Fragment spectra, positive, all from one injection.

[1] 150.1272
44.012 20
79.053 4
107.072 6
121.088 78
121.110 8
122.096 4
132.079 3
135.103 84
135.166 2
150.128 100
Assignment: Composition C10H16N+; not identified further. A better scan would help confirm this. tR 927 s.

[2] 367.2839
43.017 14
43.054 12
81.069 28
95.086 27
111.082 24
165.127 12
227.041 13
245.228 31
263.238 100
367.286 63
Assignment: Composition C22H39O4+; not identified further. tR 716 s.

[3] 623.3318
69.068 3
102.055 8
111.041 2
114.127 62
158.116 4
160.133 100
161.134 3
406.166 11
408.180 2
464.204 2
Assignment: Low-mass fragments fit 160.133 C8H18NO2+, 114.127 C7H16N+, 102.055 C4H8NO2+. tR 505 s.

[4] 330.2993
41.038 10 C3H5+
42.033 16 C2H4N+
44.049 15 C2H6N+
56.048 16
57.033 11 C3H5O+
60.044 28 C2H6NO+
67.054 11 C5H7+
74.060 100 C3H8NO+
98.982 11
145.089 12
Assignment: Tentative composition C19H40NO3+. tR 593 s.

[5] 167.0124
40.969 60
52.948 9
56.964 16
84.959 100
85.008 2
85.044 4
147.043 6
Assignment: Reads as inorganic or metal-containing ion. tR 478 s.

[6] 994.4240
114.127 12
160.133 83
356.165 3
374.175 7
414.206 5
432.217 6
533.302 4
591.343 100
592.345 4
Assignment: Low-mass fragments fit 160.133 C8H18NO2+, 114.127 C7H16N+. tR 580 s.

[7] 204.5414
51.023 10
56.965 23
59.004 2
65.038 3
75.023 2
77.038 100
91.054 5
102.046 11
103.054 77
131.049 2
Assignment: No annotation. tR 513 s.

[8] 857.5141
54.059 3
57.070 14 C4H9+
57.079 4
283.018 46 C6H13NaO9P+
419.292 14
562.765 2
581.067 1
735.270 2
765.809 5
857.516 100 precursor
Assignment: Likely formula C43H79O13P ([M+Na]+, ion C43H79NaO13P+). tR 886 s.

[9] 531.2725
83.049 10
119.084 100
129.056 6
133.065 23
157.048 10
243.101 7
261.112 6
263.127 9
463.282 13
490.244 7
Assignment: Low-mass fragments fit 83.049 C5H7O+. tR 838 s.

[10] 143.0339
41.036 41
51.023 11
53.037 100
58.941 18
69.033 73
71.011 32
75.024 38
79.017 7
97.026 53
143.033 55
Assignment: Composition C6H7O4+; not identified further. tR 670 s.

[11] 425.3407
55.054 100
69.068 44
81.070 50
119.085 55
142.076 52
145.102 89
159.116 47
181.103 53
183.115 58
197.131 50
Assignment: Tentative composition C29H45O2+. tR 689 s.

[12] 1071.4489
213.138 3
241.134 100 C15H17N2O+
242.138 3
247.085 2
290.093 6
405.137 18
423.145 17
518.221 36 C36H28N3O+
519.222 3
536.230 9
Assignment: Tentative composition C62H59N10O8+. This ion alone may not settle the call. tR 540 s.

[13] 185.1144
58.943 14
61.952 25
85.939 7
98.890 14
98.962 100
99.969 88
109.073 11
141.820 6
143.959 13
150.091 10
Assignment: Reads as inorganic or metal-containing ion. A better scan would help confirm this. tR 758 s.

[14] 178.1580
119.048 15
134.096 29 C9H12N+ loss of C3H8
134.160 1
149.120 100 C10H15N+•
149.154 4
149.183 3
163.134 27 C11H17N+•
178.158 47 precursor
Assignment: Likely formula C12H19N ([M+H]+, ion C12H20N+). tR 880 s.
Ranked candidates for C12H19N [M+H]+: N,N,4-triethylaniline, CCc1ccc(N(CC)CC)cc1: 0.06; 4-methyl-2,6-dipropylpyridine, CCCc1cc(C)cc(CCC)n1: 0.04; something else: 0.90

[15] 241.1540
95.050 38
109.039 100 C5H5N2O+ loss of C7H16O2
110.046 49 C5H6N2O+•
152.094 32 C8H12N2O+•
169.098 75
191.115 35
206.141 100 C12H18N2O+•
223.189 33
223.977 52
241.154 28 precursor
Assignment: Tentative composition C12H21N2O3+. tR 705 s.
Ranked candidates for C12H20N2O3 [M+H]+: Neohydroxyaspergillic Acid, CC(C)Cc1ncc(C(O)C(C)C)n(O)c1=O: 0.18; something else: 0.82

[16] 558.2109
193.125 1
272.915 8
276.012 72
276.065 4 C17H10NO3+
343.099 14 C25H13NO+•
558.211 100 precursor
Assignment: [M+Na]+ of C31H29N5O4; a weak lead is Asperlicin, CC(C)CC1NC2N(C1=O)c1ccccc1C2(O)CC1NC(=O)c2ccccc2-n2c1nc1ccccc1c2=O or something close to it. This ion alone may not settle the call. tR 541 s.

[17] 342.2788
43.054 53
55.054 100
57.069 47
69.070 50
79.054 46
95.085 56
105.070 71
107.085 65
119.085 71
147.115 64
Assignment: Formula candidates: C23H36NO+ (score 0.67, explains 65%). If right, neutral C23H35NO, [M+H]+. Under C23H36NO+: peaks explained: 119.085 C9H11+, 107.085 C8H11+, 105.070 C8H9+, 95.085 C7H11+, 79.054 C6H7+, 69.070 C5H9+, 57.069 C4H9+, 55.054 C4H7+, 43.054 C3H7+. tR 789 s.

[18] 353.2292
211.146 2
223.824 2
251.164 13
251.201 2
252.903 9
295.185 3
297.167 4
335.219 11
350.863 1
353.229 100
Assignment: Precursor loses H2O to 335.219, C4H8 to 297.167. tR 466 s.

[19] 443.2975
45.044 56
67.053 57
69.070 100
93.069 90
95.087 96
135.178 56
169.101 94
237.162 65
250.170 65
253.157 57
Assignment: Low-mass fragments fit 169.101 C13H13+, 69.070 C5H9+. tR 693 s.

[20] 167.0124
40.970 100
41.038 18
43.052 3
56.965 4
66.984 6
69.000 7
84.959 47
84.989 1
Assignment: Reads as inorganic or metal-containing ion. tR 667 s.

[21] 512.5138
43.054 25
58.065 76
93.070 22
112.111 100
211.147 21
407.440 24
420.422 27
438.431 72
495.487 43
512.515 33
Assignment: Formula candidates: C31H66N3O2+ (score 0.79, explains 56%). If right, neutral C31H65N3O2, [M+H]+. Under C31H66N3O2+: assigned ions: 495.487 C31H63N2O2+, 438.431 C28H56NO2+, 112.111 C7H14N+, 93.070 C7H9+, 58.065 C3H8N+, 43.054 C3H7+. Precursor loses NH3 to 495.487. tR 644 s.

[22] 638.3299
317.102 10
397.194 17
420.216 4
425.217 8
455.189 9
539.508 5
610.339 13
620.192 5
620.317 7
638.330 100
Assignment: Tentative composition C35H45N5NaO5+. This ion alone may not settle the call. tR 662 s.

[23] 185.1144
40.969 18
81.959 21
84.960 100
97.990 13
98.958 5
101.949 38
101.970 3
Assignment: Reads as inorganic or metal-containing ion. A better scan would help confirm this. tR 502 s.

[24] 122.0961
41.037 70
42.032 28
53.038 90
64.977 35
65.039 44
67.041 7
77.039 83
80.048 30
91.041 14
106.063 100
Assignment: Composition C8H12N+; not identified further. A better scan would help confirm this. tR 593 s.

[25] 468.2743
146.059 51 C9H8NO+
149.129 17
271.205 14 C19H27O+ loss of C9H11NO4
305.210 100 C19H29O3+ loss of C9H9NO2
375.178 15
406.274 21 C27H36NO2+ loss of CH2O3
422.231 13 C26H32NO4+ loss of C2H6O
432.254 46 C28H34NO3+ loss of 2 H2O
450.265 30
468.272 66 precursor
Assignment: Tentative composition C28H38NO5+. tR 685 s.
Ranked candidates for C28H37NO5 [M+H]+: Drechmerin B, CC(C)(O)C1CC(O)C2(C(=O)O)C(CCC3(C)C2CCC2Cc4c([nH]c5ccccc45)C23C)O1: 0.14; something else: 0.86

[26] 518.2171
130.065 7 C9H8N+
157.077 21 C10H9N2+
170.084 5
213.138 100 C14H17N2+
241.134 18 C15H17N2O+
249.066 14 C15H9N2O2+
288.075 6 C17H10N3O2+
341.129 5 C22H17N2O2+ loss of C9H11N3O
362.125 4 C19H16N5O3+ loss of C12H12
405.135 19
Assignment: Tentative composition C31H28N5O3+. tR 540 s.
Ranked candidates for C31H29N5O4 [M+H-H2O]+: Asperlicin, CC(C)CC1NC2N(C1=O)c1ccccc1C2(O)CC1NC(=O)c2ccccc2-n2c1nc1ccccc1c2=O: 0.30; something else: 0.70

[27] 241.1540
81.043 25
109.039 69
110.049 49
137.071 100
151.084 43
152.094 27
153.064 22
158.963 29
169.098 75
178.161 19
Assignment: Composition C12H21N2O3+; not identified further. A better scan would help confirm this. tR 826 s.

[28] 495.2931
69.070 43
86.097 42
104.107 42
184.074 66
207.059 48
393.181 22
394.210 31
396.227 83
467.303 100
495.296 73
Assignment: Low-mass fragments fit 104.107 C5H14NO+, 86.097 C5H12N+, 69.070 C5H9+. Commonly read as 104.107 (choline), though other structures fit. tR 637 s.

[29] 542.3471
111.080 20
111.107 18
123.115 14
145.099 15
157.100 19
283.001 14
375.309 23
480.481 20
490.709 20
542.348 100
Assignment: Tentative composition C32H48NO6+. tR 674 s.

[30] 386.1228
65.039 2
79.055 2
91.054 6 C7H7+
103.054 2
119.048 13 C8H7O+
147.045 14 C9H7O2+
175.039 45 C10H7O3+
203.033 100 C11H7O4+ loss of C9H13NO3
204.037 3
221.044 43 C11H9O5+ loss of C9H11NO2
Assignment: Tentative composition C20H20NO7+. tR 487 s.

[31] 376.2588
41.038 8 C3H5+
57.070 100 C4H9+ from *C(C)(C)C
125.072 6
126.054 4
135.055 4 C7H7N2O+
162.075 4
208.144 5 C11H18N3O+ loss of C10H16O2
209.128 9 C11H17N2O2+ loss of C10H17NO
275.175 21 C16H23N2O2+ from *c1cc(NC(=O)C(C)(C)C)cc(NC(=O)C(C)(C)C)c1
292.203 14
Assignment: Likely CC(C)(C)C(=O)Nc1cc(NC(=O)C(C)(C)C)cc(NC(=O)C(C)(C)C)c1 (C21H33N3O3, [M+H]+). tR 555 s.
Ranked candidates for C21H33N3O3 [M+H]+: CC(C)(C)C(=O)Nc1cc(NC(=O)C(C)(C)C)cc(NC(=O)C(C)(C)C)c1: 0.71; something else: 0.29

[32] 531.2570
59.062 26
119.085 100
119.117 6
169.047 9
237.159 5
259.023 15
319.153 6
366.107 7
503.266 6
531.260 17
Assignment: Low-mass fragments fit 119.117 C5H15N2O+, 119.085 C9H11+. tR 834 s.

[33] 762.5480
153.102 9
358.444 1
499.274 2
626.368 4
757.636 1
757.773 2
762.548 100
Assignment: Tentative composition C42H77NNaO9+. This ion alone may not settle the call. tR 883 s.

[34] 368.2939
93.070 38 C7H9+
109.101 58 C8H13+
121.101 73 C9H13+
135.117 21 C10H15+
145.100 47 C11H13+
147.117 100 C11H15+
159.115 28
187.149 48
215.178 23 C16H23+ loss of C9H15NO
217.194 28 C16H25+ loss of C9H13NO
Assignment: Tentative composition C25H38NO+. tR 814 s.

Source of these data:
Organism: Aspergillus section Flavi
Mass spectrometer: Agilent Quadrupole Time-of-Flight LC/MS
Material: agar culture plugs
Time: 7 days
Medium: Czapek yeast agar (CYA)
Extract: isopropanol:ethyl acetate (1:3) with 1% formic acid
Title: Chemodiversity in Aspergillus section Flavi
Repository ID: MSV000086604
